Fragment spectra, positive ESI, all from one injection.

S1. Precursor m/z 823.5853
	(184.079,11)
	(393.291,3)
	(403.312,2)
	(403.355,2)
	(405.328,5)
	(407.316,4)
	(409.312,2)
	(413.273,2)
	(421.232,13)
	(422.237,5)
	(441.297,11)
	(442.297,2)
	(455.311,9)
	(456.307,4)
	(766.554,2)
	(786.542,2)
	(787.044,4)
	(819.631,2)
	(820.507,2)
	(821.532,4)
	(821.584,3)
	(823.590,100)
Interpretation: Best ion formula, uncertain: C46H84N2O8P+. This scan alone may not settle the call. Eluted at 513 s.

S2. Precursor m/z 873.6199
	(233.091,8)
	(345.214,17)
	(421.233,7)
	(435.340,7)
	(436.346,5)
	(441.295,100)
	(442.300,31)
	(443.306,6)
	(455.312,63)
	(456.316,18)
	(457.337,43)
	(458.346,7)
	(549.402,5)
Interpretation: Best ion formula, uncertain: C47H92KN2NaO6P+. This ion alone may not settle the call. Eluted at 520 s.

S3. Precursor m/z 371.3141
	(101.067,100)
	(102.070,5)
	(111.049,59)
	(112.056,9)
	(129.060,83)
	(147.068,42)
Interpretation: Ion formula C22H43O4+; adduct and structure open. This scan alone may not settle the call. Some main peaks are unassigned, so the spectrum may be mixed. Eluted at 489 s.

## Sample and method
Source given for the study: animalia
Mass spectrometer: maXis
Preparation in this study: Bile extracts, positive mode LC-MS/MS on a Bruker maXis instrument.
Material: bile
Method: positive mode LC-MS/MS, maXis
Title: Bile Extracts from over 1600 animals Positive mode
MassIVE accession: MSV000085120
